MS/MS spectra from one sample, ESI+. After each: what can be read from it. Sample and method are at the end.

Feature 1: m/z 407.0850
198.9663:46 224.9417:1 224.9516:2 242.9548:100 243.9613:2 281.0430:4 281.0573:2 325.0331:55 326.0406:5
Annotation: Likely inorganic or metal-containing ion. Confidence 0.80. It comes off at 401 s.

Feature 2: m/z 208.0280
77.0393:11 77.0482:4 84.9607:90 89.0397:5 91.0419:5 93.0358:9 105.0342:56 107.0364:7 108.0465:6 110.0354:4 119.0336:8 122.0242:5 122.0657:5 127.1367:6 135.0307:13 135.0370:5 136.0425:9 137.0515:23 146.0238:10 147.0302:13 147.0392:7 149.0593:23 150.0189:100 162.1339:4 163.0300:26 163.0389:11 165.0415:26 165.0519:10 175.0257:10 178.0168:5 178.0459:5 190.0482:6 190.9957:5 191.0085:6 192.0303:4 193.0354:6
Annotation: Reads as calcium adduct ion (CaC6H11NO3Na+). Confidence 0.52. It comes off at 176 s.

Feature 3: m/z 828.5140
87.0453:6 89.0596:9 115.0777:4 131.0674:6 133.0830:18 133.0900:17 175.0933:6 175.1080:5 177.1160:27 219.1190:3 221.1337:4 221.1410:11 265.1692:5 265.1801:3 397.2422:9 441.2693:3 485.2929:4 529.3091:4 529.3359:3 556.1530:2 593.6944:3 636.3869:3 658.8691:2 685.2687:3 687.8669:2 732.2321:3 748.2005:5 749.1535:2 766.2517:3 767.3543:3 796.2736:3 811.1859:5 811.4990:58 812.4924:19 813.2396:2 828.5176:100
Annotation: Ion formula probably C36H78NO19+. Confidence 0.57. It comes off at 309 s.
Annotated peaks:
- 828.5176: precursor
- 812.4924: C35H74NO19+ (loss of CH4)
- 441.2693: C20H41O10+
- 397.2422: C18H37O9+
- 265.1801: C16H25O3+
- 221.1337: C17H17+
- 219.1190: C17H15+
- 89.0596: C4H9O2+
- 87.0453: C4H7O2+

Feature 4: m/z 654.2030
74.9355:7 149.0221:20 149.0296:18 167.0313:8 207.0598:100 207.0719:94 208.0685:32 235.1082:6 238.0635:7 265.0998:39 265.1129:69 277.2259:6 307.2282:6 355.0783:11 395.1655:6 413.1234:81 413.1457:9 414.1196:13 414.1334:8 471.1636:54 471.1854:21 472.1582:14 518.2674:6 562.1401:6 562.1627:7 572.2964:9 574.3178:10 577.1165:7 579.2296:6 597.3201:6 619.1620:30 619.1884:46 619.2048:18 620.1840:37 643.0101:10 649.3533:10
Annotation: Ion formula probably C29H36NO16+. This ion alone may not settle the call. Confidence 0.67. It comes off at 506 s.
Annotated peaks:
- 619.1620: C29H31O15+ (loss of H2O + NH3)
- 577.1165: C26H25O15+ (loss of C3H11NO)
- 562.1401: C22H28NO16+ (loss of C7H8)
- 472.1582: C24H26NO9+
- 471.1854: C22H31O11+
- 471.1636: C25H27O9+
- 414.1196: C21H20NO8+
- 413.1457: C19H25O10+
- 413.1234: C22H21O8+
- 395.1655: C27H23O3+
- 307.2282: C19H31O3+
- 265.0998: C21H13+
- 149.0221: C8H5O3+

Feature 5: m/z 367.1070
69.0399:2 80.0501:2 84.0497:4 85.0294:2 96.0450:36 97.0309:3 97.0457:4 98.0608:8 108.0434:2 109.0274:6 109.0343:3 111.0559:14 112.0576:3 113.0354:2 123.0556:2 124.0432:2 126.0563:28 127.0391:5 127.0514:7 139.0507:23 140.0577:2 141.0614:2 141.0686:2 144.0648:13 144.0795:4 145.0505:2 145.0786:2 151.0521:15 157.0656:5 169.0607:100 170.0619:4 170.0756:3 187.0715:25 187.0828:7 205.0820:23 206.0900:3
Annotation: Ion formula probably C17H20ClN2O5+. Confidence 0.58. It comes off at 28 s.
Annotated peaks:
- 205.0820: C7H13N2O5+
- 187.0715: C7H11N2O4+
- 169.0607: C7H9N2O3+
- 157.0656: C11H9O+
- 151.0521: C6H12ClO2+
- 144.0795: C10H10N+
- 144.0648: C6H10NO3+
- 127.0514: C5H7N2O2+
- 127.0391: C6H7O3+
- 126.0563: C6H8NO2+
- 111.0559: C5H7N2O+
- 109.0274: C6H5O2+
- 98.0608: C5H8NO+
- 96.0450: C5H6NO+
Candidates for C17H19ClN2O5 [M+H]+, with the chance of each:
- CCOC(=O)C1=C(COC(=O)Cc2ccc(Cl)cc2)NC(=O)NC1C 0.18
- not listed 0.82

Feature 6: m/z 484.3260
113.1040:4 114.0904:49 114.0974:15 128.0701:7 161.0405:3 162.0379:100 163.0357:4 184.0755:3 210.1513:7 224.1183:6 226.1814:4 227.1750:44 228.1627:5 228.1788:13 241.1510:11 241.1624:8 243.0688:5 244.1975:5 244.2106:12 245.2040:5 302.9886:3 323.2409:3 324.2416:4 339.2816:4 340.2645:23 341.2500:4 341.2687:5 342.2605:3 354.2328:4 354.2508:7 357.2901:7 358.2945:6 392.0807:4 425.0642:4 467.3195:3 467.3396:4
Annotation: Ion formula probably C26H46NO7+. The call may need more than this one scan. Much of the strong signal is not assigned to this ion. It comes off at 216 s.

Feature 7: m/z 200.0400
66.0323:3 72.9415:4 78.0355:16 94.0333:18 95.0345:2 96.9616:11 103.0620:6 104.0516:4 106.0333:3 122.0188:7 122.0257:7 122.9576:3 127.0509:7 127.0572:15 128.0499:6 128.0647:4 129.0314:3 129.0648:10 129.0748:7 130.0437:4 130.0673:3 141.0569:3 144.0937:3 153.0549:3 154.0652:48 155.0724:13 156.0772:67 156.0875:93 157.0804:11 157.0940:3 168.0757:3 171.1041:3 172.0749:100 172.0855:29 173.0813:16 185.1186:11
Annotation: Reads as calcium adduct ion (CaC5H12N4S+). Confidence 0.50. It comes off at 278 s.

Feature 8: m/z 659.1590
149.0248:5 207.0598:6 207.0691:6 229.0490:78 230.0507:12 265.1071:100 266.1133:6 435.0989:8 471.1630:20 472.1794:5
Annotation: Ion formula probably C29H32NaO16+. A better scan would help confirm this. Confidence 0.74. It comes off at 504 s.
Annotated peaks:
- 149.0248: C8H5O3+

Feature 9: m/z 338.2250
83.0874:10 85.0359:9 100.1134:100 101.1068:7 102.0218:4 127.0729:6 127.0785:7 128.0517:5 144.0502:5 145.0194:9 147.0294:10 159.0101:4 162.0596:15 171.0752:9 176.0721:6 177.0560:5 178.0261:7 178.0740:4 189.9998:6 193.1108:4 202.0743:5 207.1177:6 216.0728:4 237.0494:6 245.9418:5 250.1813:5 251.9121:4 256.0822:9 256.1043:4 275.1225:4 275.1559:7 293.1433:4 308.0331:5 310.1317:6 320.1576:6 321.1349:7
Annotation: Ion formula probably C21H28N3O+. A better scan would help confirm this. Confidence 0.58. It comes off at 169 s.
Annotated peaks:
- 275.1559: C19H19N2+ (loss of C2H9NO)
- 207.1177: C16H15+
- 101.1068: C5H13N2+
- 100.1134: C6H14N+
Candidates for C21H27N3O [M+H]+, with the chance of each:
- Metodesnitazene, CCN(CC)CCn1c(Cc2ccc(OC)cc2)nc2ccccc21 0.27
- not listed 0.73

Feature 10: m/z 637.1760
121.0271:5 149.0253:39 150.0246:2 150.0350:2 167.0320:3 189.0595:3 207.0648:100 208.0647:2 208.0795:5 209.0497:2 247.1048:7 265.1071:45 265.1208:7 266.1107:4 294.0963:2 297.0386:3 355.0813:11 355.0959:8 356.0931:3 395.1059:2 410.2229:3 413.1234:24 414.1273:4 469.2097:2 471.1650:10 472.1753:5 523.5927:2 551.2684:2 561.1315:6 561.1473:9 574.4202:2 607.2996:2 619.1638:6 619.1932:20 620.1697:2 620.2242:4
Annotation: Ion formula probably C29H33O16+. Confidence 0.55. It comes off at 505 s.
Annotated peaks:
- 619.1638: C29H31O15+ (loss of H2O)
- 561.1473: C23H29O16+ (loss of C6H4)
- 471.1650: C25H27O9+
- 413.1234: C22H21O8+
- 355.0813: C19H15O7+
- 265.1208: C18H17O2+
- 265.1071: C14H17O5+
- 207.0648: C11H11O4+
- 121.0271: C7H5O2+

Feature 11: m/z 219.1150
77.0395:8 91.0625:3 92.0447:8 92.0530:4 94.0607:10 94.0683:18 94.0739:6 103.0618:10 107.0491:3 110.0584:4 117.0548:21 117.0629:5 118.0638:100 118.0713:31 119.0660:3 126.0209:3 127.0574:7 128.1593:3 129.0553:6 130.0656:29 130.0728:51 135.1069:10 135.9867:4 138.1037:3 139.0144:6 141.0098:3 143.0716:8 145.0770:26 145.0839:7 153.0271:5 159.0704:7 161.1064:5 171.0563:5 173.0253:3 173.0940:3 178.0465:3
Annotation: Ion formula probably C12H15N2O2+. Confidence 0.53. It comes off at 400 s.
Annotated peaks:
- 171.0563: C10H7N2O+ (loss of C2H8O)
- 161.1064: C10H13N2+ (loss of C2H2O2)
- 145.0770: C9H9N2+ (loss of C3H6O2)
- 130.0656: C9H8N+ (loss of C3H7NO2)
- 118.0638: C8H8N+
- 77.0395: C6H5+

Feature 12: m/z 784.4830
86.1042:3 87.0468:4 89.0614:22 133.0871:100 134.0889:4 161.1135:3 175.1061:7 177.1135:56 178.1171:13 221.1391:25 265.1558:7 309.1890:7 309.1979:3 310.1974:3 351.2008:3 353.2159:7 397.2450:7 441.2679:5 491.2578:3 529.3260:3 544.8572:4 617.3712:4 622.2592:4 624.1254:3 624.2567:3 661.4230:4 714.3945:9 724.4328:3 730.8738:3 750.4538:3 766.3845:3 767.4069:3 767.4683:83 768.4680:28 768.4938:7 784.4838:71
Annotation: C34H74NO18+; most likely C34H70O18 as [M+NH4]+. No structure assigned. Confidence 0.78. It comes off at 302 s.
Annotated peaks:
- 784.4838: precursor
- 767.4683: C34H71O18+ (loss of NH3)
- 397.2450: C18H37O9+
- 353.2159: C16H33O8+
- 309.1890: C14H29O7+
- 221.1391: C10H21O5+
- 177.1135: C8H17O4+
- 133.0871: C6H13O3+
Candidates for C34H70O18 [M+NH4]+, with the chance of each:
- HO-PEG17-OH, OCCOCCOCCOCCOCCOCCOCCOCCOCCOCCOCCOCCOCCOCCOCCOCCOCCO 0.30
- not listed 0.70

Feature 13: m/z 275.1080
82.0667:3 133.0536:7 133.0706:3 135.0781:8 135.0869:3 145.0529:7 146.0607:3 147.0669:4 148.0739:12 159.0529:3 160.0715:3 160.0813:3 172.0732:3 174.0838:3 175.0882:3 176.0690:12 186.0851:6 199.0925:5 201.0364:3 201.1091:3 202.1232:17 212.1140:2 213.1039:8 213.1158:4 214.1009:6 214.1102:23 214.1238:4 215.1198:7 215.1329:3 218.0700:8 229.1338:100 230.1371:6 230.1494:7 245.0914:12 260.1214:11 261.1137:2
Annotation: Reads as calcium adduct ion (CaC13H19N2O2+). Confidence 0.57. It comes off at 257 s.

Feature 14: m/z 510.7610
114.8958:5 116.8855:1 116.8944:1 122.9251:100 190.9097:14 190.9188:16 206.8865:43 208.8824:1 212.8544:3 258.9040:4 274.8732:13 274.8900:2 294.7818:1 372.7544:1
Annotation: Likely inorganic or metal-containing ion. Confidence 0.80. It comes off at 25 s.

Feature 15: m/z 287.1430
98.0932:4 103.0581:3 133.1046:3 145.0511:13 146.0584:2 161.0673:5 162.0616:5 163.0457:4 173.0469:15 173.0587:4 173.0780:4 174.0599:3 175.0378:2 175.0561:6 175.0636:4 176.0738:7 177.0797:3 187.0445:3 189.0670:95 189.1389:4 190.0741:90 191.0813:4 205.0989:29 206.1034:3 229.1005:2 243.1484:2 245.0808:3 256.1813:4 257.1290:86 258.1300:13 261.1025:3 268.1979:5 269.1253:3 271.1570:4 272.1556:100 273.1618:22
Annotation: Reads as calcium adduct ion (CaC15H23N2O+). Confidence 0.66. It comes off at 340 s.

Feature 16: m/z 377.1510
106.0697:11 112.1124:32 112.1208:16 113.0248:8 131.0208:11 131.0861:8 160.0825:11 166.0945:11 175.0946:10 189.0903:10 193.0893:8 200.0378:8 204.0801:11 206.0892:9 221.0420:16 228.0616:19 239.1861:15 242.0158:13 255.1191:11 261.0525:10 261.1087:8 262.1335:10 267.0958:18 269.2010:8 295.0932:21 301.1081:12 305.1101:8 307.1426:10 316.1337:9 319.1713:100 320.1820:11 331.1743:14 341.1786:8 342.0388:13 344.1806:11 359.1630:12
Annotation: Ion formula probably C17H26N2NaO4S+. It comes off at 228 s.

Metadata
Source given for the study: cover crops
Study design: Root exudates of about 19 cover crop species were profiled by untapped LC-MS/MS in data-dependent acquisition mode. Each species has about three replicates, alongside pooled QC and blank samples. The design supports comparing exudate profiles between species.
Preparation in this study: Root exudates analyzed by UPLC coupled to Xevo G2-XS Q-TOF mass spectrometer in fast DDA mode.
Material: root exudate
Dataset: CoverCrop RootExudates LCMS/MS DDA
